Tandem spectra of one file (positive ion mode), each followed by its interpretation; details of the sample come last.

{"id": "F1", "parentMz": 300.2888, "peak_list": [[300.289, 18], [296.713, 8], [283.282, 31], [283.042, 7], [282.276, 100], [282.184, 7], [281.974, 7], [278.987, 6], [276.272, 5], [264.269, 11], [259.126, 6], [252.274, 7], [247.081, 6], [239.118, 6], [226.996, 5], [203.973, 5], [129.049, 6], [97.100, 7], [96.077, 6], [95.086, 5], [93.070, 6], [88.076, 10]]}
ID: C18H38NO2+; most likely C18H37NO2 as [M+H]+. No structure assigned. Elutes at 215 s.

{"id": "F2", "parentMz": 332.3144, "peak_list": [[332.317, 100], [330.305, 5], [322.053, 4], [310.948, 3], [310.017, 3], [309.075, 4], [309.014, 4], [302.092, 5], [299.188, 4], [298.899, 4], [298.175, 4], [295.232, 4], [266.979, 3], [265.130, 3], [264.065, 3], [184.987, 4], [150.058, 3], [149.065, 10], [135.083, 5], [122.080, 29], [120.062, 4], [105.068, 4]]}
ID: Best ion formula, uncertain: C19H42NO3+. A better scan would help confirm this. Elutes at 217 s.

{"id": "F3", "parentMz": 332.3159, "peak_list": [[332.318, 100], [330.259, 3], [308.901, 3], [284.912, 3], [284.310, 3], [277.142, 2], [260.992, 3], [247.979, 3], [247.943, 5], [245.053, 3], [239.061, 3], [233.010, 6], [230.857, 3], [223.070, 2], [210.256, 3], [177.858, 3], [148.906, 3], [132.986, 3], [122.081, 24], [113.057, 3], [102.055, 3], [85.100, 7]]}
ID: Best ion formula, uncertain: C19H42NO3+. A better scan would help confirm this. Elutes at 219 s.

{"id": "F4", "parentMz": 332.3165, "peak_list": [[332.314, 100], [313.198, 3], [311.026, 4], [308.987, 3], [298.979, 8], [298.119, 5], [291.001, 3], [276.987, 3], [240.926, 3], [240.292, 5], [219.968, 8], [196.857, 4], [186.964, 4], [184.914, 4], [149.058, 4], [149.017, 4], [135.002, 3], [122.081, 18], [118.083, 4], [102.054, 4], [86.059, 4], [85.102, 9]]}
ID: Fragment formulas: 122.081 C4H12NO3+, 85.102 C6H13+. Best ion formula, uncertain: C19H42NO3+. Elutes at 221 s.

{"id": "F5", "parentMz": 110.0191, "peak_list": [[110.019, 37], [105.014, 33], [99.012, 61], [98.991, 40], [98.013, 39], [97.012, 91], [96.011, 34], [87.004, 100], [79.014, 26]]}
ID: Reads as magnesium adduct ion (MgC2H7O2Na+). A better scan would help confirm this. Estimated probability 0.80. Elutes at 222 s.

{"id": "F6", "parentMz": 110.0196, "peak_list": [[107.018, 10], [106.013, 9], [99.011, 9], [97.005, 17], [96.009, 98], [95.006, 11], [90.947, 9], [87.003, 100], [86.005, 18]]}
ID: Reads as magnesium adduct ion (MgC2H7O2Na+). Estimated probability 0.81. Elutes at 223 s.

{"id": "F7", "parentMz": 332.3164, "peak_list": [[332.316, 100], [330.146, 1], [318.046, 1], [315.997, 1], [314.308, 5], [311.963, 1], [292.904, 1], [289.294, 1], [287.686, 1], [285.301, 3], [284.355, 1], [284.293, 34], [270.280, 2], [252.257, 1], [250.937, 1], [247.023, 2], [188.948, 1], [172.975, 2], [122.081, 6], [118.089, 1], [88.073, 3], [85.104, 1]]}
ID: Best ion formula, uncertain: C19H42NO3+. A better scan would help confirm this. Estimated probability 0.76. Elutes at 224 s.

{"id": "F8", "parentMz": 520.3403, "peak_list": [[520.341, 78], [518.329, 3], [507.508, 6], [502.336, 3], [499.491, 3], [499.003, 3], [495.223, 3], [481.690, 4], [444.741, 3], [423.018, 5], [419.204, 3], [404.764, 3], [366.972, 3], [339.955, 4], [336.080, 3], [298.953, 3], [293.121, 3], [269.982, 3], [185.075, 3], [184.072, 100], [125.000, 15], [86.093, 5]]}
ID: Tentatively the lipid LPC 18:2 (C26H50NO7P, [M+H]+). Estimated probability 0.58. Elutes at 224 s.

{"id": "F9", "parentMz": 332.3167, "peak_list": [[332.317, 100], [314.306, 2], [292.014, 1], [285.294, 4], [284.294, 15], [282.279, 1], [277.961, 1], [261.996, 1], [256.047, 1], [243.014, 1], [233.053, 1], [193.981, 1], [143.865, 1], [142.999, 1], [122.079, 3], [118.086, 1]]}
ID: Best ion formula, uncertain: C19H42NO3+. A better scan would help confirm this. Estimated probability 0.79. Elutes at 225 s.

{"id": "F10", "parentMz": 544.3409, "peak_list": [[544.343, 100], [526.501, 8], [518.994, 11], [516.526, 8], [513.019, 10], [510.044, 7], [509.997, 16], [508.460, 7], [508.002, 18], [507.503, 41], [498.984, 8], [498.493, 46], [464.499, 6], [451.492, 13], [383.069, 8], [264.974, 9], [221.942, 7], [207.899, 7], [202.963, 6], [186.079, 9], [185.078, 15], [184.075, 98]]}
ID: Best ion formula, uncertain: C28H51NO7P+. Elutes at 227 s.

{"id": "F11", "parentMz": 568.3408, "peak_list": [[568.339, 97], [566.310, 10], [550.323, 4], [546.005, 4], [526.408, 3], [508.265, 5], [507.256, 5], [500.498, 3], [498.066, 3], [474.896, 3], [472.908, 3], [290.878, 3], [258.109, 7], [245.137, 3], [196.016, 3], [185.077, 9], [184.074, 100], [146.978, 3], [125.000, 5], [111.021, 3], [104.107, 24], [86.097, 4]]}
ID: Likely the lipid LPC 22:6 (C30H50NO7P, [M+H]+). A better scan would help confirm this. Estimated probability 0.80. Elutes at 230 s.

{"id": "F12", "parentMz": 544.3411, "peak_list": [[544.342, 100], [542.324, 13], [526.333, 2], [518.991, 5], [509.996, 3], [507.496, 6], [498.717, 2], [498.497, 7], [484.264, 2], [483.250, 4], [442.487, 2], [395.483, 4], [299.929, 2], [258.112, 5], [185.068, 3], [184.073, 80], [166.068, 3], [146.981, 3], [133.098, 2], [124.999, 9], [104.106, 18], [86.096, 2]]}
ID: Tentatively the lipid LPC 20:4 (C28H50NO7P, [M+H]+). Estimated probability 0.58. Elutes at 231 s.

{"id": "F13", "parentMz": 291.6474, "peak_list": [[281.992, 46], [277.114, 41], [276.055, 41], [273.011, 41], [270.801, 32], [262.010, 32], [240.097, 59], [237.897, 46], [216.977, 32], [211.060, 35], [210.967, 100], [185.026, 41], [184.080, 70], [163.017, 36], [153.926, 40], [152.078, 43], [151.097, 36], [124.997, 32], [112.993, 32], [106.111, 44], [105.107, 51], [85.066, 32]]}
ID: Not annotated. Elutes at 232 s.

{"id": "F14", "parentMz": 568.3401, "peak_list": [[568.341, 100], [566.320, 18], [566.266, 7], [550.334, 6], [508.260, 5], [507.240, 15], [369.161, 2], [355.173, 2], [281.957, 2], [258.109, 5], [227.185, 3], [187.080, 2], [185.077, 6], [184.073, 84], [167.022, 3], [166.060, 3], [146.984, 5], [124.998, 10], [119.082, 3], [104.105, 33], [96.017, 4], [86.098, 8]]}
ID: Likely the lipid LPC 22:6 (C30H50NO7P, [M+H]+). A better scan would help confirm this. Estimated probability 0.71. Elutes at 233 s.

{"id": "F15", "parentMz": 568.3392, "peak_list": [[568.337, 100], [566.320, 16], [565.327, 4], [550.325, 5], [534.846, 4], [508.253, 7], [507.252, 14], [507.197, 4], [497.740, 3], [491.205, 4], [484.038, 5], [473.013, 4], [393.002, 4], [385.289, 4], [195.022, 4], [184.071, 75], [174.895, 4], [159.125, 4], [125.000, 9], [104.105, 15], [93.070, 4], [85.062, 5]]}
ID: Ion formula C30H51NO7P+; adduct and structure open. A better scan would help confirm this. Elutes at 234 s.

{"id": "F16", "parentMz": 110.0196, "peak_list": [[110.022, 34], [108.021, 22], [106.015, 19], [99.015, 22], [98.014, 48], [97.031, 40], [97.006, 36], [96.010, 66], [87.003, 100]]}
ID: Reads as magnesium adduct ion (MgC2H7O2Na+). Estimated probability 0.81. Elutes at 235 s.

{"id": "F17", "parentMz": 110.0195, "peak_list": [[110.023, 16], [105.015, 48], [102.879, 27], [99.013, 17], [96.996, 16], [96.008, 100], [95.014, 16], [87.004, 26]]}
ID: Reads as magnesium adduct ion (MgC2H7O2Na+). A better scan would help confirm this. Estimated probability 0.78. Elutes at 244 s.

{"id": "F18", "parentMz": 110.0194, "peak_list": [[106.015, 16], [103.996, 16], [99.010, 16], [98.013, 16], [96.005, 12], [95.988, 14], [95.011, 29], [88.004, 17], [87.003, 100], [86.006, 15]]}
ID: Reads as magnesium adduct ion (MgC2H7O2Na+). A better scan would help confirm this. Estimated probability 0.80. Elutes at 247 s.

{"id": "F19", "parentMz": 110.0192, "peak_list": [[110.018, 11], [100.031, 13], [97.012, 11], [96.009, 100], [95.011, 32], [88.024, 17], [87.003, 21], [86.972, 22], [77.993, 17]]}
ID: Reads as magnesium adduct ion (MgC2H7O2Na+). A better scan would help confirm this. Estimated probability 0.79. Elutes at 248 s.

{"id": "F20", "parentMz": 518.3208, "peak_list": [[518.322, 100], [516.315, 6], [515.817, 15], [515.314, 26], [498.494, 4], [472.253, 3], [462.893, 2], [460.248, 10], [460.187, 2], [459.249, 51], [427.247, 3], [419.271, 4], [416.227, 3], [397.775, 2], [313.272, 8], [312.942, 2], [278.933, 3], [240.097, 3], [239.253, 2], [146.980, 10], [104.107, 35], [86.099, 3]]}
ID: Main product ions: 459.249 C21H41NaO7P+, 104.107 C5H14NO+. Likely the lipid LPC 16:0 (C24H50NO7P, [M+Na]+). Estimated probability 0.86. Elutes at 248 s.

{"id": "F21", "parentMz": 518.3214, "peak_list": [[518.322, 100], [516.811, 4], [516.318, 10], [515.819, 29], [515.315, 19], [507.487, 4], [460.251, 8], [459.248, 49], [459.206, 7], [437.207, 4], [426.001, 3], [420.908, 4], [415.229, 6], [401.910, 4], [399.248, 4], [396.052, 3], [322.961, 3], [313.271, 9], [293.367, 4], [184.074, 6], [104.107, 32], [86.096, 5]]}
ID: Ion formula C24H50NNaO7P+; adduct and structure open. A better scan would help confirm this. Elutes at 249 s.

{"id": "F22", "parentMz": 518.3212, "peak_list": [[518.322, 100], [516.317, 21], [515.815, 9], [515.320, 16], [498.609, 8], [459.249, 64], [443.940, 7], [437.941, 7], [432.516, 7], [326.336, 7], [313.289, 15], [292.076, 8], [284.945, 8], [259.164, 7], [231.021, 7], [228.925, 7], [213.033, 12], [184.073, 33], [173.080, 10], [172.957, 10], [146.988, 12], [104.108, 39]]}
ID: Fragments: 459.249 C21H41NaO7P+, 104.108 C5H14NO+. Tentatively the lipid LPC 16:0 (C24H50NO7P, [M+Na]+). Estimated probability 0.58. Elutes at 250 s.

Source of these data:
Organism or sample type: Mus musculus
Acquired on: Bruker impact HD (Q-TOF)
This injection: time: embryonic day 17.5
Title: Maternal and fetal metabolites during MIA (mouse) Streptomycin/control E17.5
